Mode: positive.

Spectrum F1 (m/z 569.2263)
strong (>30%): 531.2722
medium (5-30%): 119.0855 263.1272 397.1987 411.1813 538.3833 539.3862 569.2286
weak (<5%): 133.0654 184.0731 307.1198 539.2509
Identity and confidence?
Tentative composition C33H38KO6+. This ion alone may not settle the call. Some main peaks are unassigned, so the spectrum may be mixed. Eluted at 2.9 min.

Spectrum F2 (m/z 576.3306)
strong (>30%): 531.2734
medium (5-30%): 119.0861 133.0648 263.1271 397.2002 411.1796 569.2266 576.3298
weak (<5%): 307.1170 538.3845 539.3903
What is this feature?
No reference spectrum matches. Formula candidates: C35H46NO6+ (81% of fragment height); C28H51NO9P+ (81% of fragment height). Neutral losses: C2H7N to 531.2734. Small ions: 119.0861 C9H11+. Eluted at 2.9 min.

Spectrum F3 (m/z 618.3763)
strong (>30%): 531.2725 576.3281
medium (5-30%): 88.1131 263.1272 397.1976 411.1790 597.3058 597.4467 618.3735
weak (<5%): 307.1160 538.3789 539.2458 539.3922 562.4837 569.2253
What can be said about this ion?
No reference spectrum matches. Formula candidates: C31H57NO9P+ (72% of fragment height). Neutral losses: C3H6 to 576.3281. Small ions: 88.1131 C5H14N+. Eluted at 2.9 min.

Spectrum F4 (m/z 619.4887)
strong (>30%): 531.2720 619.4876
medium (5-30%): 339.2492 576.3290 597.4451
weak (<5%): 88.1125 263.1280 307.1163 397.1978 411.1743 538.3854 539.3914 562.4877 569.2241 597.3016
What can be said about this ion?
Tentative composition C36H68NaO6+. This ion alone may not settle the call. Eluted at 2.9 min.

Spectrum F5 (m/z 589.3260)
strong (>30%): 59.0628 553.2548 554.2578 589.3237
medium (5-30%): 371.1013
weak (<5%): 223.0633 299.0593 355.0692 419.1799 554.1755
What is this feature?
Tentative composition C35H45N2O6+. This ion alone may not settle the call. Some main peaks are unassigned, so the spectrum may be mixed. Eluted at 3.0 min.

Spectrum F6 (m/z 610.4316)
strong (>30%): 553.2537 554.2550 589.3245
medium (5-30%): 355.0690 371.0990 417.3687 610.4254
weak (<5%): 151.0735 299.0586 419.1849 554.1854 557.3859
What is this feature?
Tentative composition C34H60NO8+. A better scan would help confirm this. Some main peaks are unassigned, so the spectrum may be mixed. Eluted at 3.0 min.

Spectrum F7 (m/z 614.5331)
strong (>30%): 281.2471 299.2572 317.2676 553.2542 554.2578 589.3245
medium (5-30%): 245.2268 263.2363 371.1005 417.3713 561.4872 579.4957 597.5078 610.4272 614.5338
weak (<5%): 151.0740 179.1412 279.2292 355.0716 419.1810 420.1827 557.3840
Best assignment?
Tentative composition C36H72NO6+. A better scan would help confirm this. Some main peaks are unassigned, so the spectrum may be mixed. Eluted at 3.0 min.

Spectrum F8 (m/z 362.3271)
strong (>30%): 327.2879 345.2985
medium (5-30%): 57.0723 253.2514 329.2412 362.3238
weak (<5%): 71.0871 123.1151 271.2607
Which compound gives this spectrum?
Probably MG 17:0, C20H40O4, as [M+NH4]+. Confidence 0.83. Eluted at 3.1 min.
Annotated peaks: 362.3238 = precursor; 345.2985 = C20H41O4+ (NH3 lost); 327.2879 = C20H39O3+ (H2O + NH3 lost); 271.2607 = C17H35O2+ (C3H9NO2 lost); 253.2514 = C17H33O+

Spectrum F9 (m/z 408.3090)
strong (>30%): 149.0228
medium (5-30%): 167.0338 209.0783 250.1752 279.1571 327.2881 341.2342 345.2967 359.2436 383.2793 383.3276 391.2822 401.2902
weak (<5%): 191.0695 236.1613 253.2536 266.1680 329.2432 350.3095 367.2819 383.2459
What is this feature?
Ion C24H42NO4+, likely [M+NH4]+ of C24H38O4; structure open. Confidence 0.79. Eluted at 3.2 min.
Ranked candidates for C24H38O4 [M+NH4]+: 30% Bis(2-ethylhexyl) terephthalate, CCCCC(CC)COC(=O)c1ccc(C(=O)OCC(CC)CCCC)cc1; 9% bis(2-ethylhexyl) benzene-1,3-dicarboxylate, CCCCC(CC)COC(=O)c1cccc(C(=O)OCC(CC)CCCC)c1; 6% dioctyl benzene-1,4-dicarboxylate, CCCCCCCCOC(=O)c1ccc(C(=O)OCCCCCCCC)cc1; 4% bis(6-methylheptyl) benzene-1,3-dicarboxylate, CC(C)CCCCCOC(=O)c1cccc(C(=O)OCCCCCC(C)C)c1; 4% dioctyl benzene-1,3-dicarboxylate, CCCCCCCCOC(=O)c1cccc(C(=O)OCCCCCCCC)c1; 47% something else
Annotated peaks: 391.2822 = C24H39O4+ (NH3 lost); 327.2881 = C20H39O3+ (C4H3NO lost); 279.1571 = C16H23O4+; 167.0338 = C8H7O4+; 149.0228 = C8H5O3+

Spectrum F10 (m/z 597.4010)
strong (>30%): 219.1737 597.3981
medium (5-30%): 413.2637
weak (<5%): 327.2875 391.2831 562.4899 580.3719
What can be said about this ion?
Tentatively Cn1c(=O)n(Cc2cc(C(C)(C)C)c(O)c(C(C)(C)C)c2)c(=O)n(Cc2cc(C(C)(C)C)c(O)c(C(C)(C)C)c2)c1=O (C34H49N3O5, [M+NH4]+). A better scan would help confirm this. Confidence 0.58. Eluted at 3.2 min.
Ranked candidates for C34H49N3O5 [M+NH4]+: 58% Cn1c(=O)n(Cc2cc(C(C)(C)C)c(O)c(C(C)(C)C)c2)c(=O)n(Cc2cc(C(C)(C)C)c(O)c(C(C)(C)C)c2)c1=O; 42% something else
Annotated peaks: 597.3981 = precursor; 413.2637 = C24H35N3O3+•; 219.1737 = C15H23O+

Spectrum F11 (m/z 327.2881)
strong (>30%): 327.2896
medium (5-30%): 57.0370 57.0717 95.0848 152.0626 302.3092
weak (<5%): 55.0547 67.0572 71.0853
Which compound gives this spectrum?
Tentative composition C20H39O3+. A better scan would help confirm this. Eluted at 3.2 min.

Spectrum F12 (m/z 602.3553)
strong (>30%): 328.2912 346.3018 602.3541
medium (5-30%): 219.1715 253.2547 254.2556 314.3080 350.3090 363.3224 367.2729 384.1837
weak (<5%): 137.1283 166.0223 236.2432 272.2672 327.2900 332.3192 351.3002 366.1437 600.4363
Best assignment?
Tentative composition C34H49N3NaO5+. This ion alone may not settle the call. Eluted at 3.2 min.

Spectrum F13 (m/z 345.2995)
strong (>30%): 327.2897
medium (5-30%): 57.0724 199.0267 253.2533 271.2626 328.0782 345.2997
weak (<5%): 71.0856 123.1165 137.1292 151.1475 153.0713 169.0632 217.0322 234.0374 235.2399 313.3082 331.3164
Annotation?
Tentatively the lipid MG 17:0 (C20H40O4, [M+H]+). Confidence 0.61. Eluted at 3.3 min.
Annotated peaks: 345.2997 = precursor; 327.2897 = C20H39O3+ (H2O lost); 271.2626 = C17H35O2+ (C3H6O2 lost); 253.2533 = C17H33O+ (C3H8O3 lost); 235.2399 = C17H31+; 123.1165 = C9H15+

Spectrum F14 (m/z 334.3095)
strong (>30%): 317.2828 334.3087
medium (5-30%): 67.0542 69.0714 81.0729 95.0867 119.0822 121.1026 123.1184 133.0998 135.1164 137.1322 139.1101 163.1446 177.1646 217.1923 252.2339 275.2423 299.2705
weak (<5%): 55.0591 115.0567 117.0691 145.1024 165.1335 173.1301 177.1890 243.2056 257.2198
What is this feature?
Composition C22H40NO+; not identified further. A better scan would help confirm this. Confidence 0.97. Eluted at 3.3 min.
Annotated peaks: 334.3087 = precursor; 317.2828 = C22H37O+ (NH3 lost); 299.2705 = C22H35+ (H2O + NH3 lost); 177.1646 = C13H21+; 137.1322 = C10H17+; 135.1164 = C10H15+; 133.0998 = C10H13+; 117.0691 = C9H9+; 67.0542 = C5H7+

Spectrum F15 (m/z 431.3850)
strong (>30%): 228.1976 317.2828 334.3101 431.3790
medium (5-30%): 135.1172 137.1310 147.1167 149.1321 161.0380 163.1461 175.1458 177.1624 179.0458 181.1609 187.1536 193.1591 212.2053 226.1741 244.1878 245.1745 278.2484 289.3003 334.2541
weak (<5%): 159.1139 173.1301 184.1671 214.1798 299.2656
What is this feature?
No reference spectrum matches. Formula: undetermined. Small ions: 149.1321 C11H17+, 147.1167 C11H15+, 135.1172 C10H15+. Eluted at 3.4 min.

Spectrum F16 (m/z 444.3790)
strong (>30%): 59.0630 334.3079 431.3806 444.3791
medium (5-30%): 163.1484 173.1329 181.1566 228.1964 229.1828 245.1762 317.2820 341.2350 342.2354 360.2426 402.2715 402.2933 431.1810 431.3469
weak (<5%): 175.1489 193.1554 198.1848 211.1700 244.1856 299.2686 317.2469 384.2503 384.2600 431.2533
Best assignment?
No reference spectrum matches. Formula: undetermined. Small ions: 173.1329 C13H17+, 163.1484 C12H19+. Eluted at 3.4 min.

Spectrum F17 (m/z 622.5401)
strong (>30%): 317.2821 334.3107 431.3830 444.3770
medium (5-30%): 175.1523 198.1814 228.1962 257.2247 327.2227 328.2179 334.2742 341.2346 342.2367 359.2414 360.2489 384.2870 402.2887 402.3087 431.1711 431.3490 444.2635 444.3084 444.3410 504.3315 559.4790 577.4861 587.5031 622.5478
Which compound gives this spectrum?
Tentative composition C38H72NO5+. Eluted at 3.4 min.

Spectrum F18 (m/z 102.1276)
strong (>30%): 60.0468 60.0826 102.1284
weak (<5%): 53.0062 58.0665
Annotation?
Tentative composition C6H16N+. Some main peaks are unassigned, so the spectrum may be mixed. Eluted at 3.5 min.

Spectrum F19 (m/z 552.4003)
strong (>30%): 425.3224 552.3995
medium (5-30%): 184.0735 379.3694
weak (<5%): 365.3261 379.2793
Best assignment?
Ion C28H59NO7P+, likely [M+H]+ of C28H58NO7P; structure open. Eluted at 3.5 min.

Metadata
Sample origin: Homo sapiens
Sample metadata: material: plasma
Title: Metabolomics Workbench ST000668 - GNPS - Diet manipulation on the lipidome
Tags: Metabolomics Workbench, ST000668, MS analysis
